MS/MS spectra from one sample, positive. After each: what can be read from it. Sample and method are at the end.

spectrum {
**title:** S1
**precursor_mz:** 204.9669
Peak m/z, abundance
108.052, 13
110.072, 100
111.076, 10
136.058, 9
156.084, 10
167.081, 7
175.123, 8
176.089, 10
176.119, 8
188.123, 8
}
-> Formula: undetermined. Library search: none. Eluted at 48 s.

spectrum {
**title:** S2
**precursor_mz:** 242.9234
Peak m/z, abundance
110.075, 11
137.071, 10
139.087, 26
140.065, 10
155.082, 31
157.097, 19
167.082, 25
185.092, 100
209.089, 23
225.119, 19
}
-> Formula: undetermined. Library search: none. Eluted at 56 s.

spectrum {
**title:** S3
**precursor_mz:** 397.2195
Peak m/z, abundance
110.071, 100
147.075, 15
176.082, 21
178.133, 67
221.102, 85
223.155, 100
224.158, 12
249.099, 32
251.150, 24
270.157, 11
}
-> [M+H]+ of C17H28N6O5; a weak lead is CC(C)CC(NC(=O)C(N)Cc1cnc[nH]1)C(=O)NC(CCC(N)=O)C(=O)O or something close to it. Class: Polypeptides. Eluted at 64 s.
Structure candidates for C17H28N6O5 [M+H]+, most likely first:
- CC(C)CC(NC(=O)C(N)Cc1cnc[nH]1)C(=O)NC(CCC(N)=O)C(=O)O: 0.10
- CCC(C)C(NC(=O)C(N)Cc1cnc[nH]1)C(=O)NC(CCC(N)=O)C(=O)O: 0.04
- other: 0.86
Peak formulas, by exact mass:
- 110.071: C5H8N3+
- 176.082: C9H10N3O+
- 178.133: C10H16N3+
- 221.102: C10H13N4O2+ loss of C7H16N2O3
- 223.155: C11H19N4O+ loss of C6H10N2O4
- 249.099: C13H15NO4+•
- 251.150: C12H19N4O2+ loss of C5H10N2O3
- 270.157: C13H22N2O4+•

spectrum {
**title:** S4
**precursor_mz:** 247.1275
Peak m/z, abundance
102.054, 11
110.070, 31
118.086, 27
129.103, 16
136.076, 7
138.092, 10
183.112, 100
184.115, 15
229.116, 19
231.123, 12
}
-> Neutral losses: H2O to 229.116, CH2O2 + H2O to 183.112. Small ions: 118.086 C5H12NO2+. Formula: undetermined. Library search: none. Eluted at 95 s.

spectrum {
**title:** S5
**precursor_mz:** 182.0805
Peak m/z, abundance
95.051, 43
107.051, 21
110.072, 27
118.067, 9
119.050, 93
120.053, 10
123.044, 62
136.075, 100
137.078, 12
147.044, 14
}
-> Ion formula probably C9H12NO3+. Another ion of the same compound would help confirm this. Eluted at 97 s.
Peak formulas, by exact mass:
- 123.044: C7H7O2+ loss of C2H5NO
- 147.044: C9H7O2+ loss of H2O + NH3

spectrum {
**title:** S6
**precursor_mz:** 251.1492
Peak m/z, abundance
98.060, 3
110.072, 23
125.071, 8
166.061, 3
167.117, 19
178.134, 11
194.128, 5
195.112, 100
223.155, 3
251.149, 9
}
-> Likely formula C12H18N4O2 ([M+H]+, ion C12H19N4O2+). Class: Carboxylic acids and derivatives. Eluted at 98 s.
Structure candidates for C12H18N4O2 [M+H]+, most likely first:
- Cyclo(histidyl-leucyl), CC(C)CC1NC(=O)C(Cc2cnc[nH]2)NC1=O: 0.37
- other: 0.63
Peak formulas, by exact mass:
- 110.072: C5H8N3+ loss of C7H11NO2
- 125.071: C6H9N2O+ loss of C6H10N2O
- 167.117: C9H15N2O+ loss of C3H4N2O
- 178.134: C10H16N3+ loss of C2H3NO2
- 194.128: C10H16N3O+ loss of C2H3NO
- 195.112: C10H15N2O2+ loss of C2H4N2
- 251.149: precursor

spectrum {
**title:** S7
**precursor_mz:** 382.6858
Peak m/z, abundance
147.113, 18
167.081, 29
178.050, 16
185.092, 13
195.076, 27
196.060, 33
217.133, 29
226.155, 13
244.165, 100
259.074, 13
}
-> Small ions: 167.081 C8H11N2O2+, 147.113 C6H15N2O2+. Formula: undetermined. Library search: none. Eluted at 224 s.

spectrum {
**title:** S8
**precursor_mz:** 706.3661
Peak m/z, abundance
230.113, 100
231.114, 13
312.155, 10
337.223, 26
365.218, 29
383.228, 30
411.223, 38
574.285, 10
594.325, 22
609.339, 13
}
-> Candidate ion formulas, none certain: C37H53N3NaO9+ (score 0.72, explains 97%). If right, neutral C37H53N3O9, [M+Na]+. Under C37H53N3NaO9+: peaks explained: 609.339 C34H50NaO8+, 312.155 C14H22N3O5+, 230.113 C9H16N3O4+. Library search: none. Eluted at 356 s.

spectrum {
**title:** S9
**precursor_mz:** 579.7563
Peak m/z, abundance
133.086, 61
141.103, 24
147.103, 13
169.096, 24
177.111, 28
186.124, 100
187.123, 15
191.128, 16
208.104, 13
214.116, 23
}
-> Small ions: 133.086 C6H13O3+. Possible markers: 133.086 (polyethylene glycol unit). Formula: undetermined. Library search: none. Eluted at 404 s.

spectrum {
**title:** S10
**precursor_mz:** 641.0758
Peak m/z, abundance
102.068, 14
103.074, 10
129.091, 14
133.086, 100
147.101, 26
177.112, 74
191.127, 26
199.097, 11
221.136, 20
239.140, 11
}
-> Small ions: 147.101 C7H15O3+, 133.086 C6H13O3+, 129.091 C7H13O2+. Possible markers: 133.086 (polyethylene glycol unit). Formula: undetermined. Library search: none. Eluted at 405 s.

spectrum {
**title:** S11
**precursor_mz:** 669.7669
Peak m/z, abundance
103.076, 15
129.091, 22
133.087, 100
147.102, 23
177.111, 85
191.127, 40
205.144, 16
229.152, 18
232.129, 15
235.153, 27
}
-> Small ions: 147.102 C7H15O3+, 129.091 C7H13O2+, 103.076 C5H11O2+. Formula: undetermined. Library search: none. Eluted at 431 s.

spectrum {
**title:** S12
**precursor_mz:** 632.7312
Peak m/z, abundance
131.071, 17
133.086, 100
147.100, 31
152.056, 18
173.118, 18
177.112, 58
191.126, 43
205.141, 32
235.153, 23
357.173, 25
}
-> Small ions: 133.086 C6H13O3+. Possible markers: 133.086 (polyethylene glycol unit). Formula: undetermined. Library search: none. Eluted at 434 s.

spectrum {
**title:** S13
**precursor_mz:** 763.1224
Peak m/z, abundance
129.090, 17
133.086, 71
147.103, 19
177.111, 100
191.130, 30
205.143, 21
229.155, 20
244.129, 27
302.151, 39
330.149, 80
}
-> Small ions: 133.086 C6H13O3+, 129.090 C7H13O2+. Possible markers: 133.086 (polyethylene glycol unit). Formula: undetermined. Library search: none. Eluted at 435 s.

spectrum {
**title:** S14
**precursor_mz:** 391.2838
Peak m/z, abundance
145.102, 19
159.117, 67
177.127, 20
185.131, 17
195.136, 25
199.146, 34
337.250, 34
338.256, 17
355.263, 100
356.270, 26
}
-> The ion is C24H39O4+. Eluted at 447 s.

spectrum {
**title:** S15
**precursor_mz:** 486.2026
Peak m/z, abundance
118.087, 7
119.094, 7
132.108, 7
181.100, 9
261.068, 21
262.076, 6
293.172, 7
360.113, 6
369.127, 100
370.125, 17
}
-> Formula: undetermined. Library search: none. Eluted at 542 s.

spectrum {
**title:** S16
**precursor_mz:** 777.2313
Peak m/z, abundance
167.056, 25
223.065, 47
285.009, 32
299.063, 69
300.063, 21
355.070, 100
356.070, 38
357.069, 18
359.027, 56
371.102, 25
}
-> Reads as siloxane background ion. Eluted at 663 s.

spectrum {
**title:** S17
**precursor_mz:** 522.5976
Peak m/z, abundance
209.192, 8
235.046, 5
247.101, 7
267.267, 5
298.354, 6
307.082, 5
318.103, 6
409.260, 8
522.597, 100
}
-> Ion formula probably C36H76N+. This scan alone may not settle the call. Eluted at 665 s.

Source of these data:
Organism: Staphylococcus aureus
Mass spectrometer: maXis
Sample: extract: methanol-water (4:1); method: C18 reversed phase, maXis Q-TOF, ESI positive; treatment: monoculture; material: culture XAD16 extract; medium: BHI with XAD16; setting: anaerobic; strain: JE2
Title: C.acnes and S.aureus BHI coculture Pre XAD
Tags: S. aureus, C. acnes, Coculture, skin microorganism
